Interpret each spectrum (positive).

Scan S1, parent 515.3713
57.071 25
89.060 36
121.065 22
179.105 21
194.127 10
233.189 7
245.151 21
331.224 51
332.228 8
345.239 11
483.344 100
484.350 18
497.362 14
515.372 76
Small ions: 121.065 C8H9O+, 89.060 C4H9O2+, 57.071 C4H9+. Commonly read as 89.060 (polyethylene glycol unit), though other structures fit. No confident formula. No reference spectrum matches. Observed at 359 s.

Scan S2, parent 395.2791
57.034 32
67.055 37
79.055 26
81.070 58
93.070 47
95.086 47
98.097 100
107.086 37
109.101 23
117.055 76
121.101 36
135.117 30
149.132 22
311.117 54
Small ions: 149.132 C11H17+, 117.055 C5H9O3+, 109.101 C8H13+, 107.086 C8H11+, 98.097 C6H12N+, 95.086 C7H11+, 93.070 C7H9+, 81.070 C6H9+, 79.055 C6H7+, 67.055 C5H7+, 57.034 C3H5O+. No confident formula. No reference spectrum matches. Observed at 357 s.

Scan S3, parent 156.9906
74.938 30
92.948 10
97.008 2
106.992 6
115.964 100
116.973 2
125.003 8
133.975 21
Reads as inorganic or metal-containing ion. Observed at 362 s.

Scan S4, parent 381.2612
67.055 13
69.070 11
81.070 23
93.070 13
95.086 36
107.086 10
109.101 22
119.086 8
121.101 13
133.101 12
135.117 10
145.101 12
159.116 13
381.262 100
Small ions: 145.101 C11H13+, 119.086 C9H11+, 109.101 C8H13+, 107.086 C8H11+, 95.086 C7H11+, 93.070 C7H9+, 81.070 C6H9+, 69.070 C5H9+, 67.055 C5H7+. No confident formula. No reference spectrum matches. Observed at 361 s.

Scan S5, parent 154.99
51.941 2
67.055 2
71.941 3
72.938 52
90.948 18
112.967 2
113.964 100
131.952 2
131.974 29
Reads as inorganic or metal-containing ion. Observed at 356 s.

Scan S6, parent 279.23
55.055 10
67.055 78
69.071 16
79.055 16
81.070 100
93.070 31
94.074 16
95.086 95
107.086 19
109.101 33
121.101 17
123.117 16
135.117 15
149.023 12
Small ions: 123.117 C9H15+, 79.055 C6H7+, 69.071 C5H9+, 67.055 C5H7+, 55.055 C4H7+. No confident formula. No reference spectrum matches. Observed at 353 s.

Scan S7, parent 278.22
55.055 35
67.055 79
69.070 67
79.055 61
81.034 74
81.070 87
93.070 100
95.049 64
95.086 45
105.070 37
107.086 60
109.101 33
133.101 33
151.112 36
Small ions: 109.101 C8H13+, 95.086 C7H11+, 81.070 C6H9+, 69.070 C5H9+, 67.055 C5H7+, 55.055 C4H7+. No confident formula. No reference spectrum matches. Observed at 357 s.

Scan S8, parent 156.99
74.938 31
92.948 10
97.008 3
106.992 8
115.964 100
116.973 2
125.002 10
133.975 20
Reads as inorganic or metal-containing ion. Observed at 355 s.

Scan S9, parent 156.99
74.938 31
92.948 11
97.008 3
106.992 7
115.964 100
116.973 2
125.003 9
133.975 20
Reads as inorganic or metal-containing ion. Observed at 359 s.

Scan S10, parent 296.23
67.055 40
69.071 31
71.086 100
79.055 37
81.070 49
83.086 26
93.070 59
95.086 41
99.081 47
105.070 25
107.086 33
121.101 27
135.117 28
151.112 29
A weak lead: FA 18:3;O, C18H30O3, [M+H]+. What was isolated is the M+1 isotope of that ion. Observed at 353 s.

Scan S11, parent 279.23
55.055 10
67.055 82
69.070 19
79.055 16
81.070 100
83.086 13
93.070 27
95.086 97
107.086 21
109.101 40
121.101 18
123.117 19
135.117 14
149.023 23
Small ions: 123.117 C9H15+, 109.101 C8H13+, 83.086 C6H11+, 79.055 C6H7+, 69.070 C5H9+, 67.055 C5H7+, 55.055 C4H7+. No confident formula. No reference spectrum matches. Observed at 361 s.

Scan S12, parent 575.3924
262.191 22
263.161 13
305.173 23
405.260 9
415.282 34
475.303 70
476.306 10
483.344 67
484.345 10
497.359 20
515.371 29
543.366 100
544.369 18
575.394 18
No confident formula. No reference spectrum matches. Observed at 354 s.

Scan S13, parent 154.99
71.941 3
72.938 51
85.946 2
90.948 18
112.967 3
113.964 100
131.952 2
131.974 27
Reads as inorganic or metal-containing ion. Observed at 359 s.

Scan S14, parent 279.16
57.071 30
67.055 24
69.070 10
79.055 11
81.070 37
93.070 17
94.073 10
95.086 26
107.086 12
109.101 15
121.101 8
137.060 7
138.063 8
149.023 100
Small ions: 109.101 C8H13+, 107.086 C8H11+, 95.086 C7H11+, 93.070 C7H9+, 81.070 C6H9+, 79.055 C6H7+, 69.070 C5H9+, 67.055 C5H7+, 57.071 C4H9+. No confident formula. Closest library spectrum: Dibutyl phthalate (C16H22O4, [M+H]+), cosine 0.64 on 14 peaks; too weak to name it. Observed at 362 s.

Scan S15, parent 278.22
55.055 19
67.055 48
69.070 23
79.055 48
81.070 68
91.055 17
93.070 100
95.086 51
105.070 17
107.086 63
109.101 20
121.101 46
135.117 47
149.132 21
Tentative composition C18H29O2+. What was isolated is the M+1 isotope of that ion. Observed at 353 s.

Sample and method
Organism or sample type: Euphorbiaceae
Instrument: Q-Exactive Plus
Preparation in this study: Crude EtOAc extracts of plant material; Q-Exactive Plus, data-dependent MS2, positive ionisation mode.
Extract: ethyl acetate
Method: Q-Exactive Plus, ddMS2, positive mode
Material: plant crude extract
Setting: New Caledonia
Data set: New Caledonian Euphorbiaceae part1
Repository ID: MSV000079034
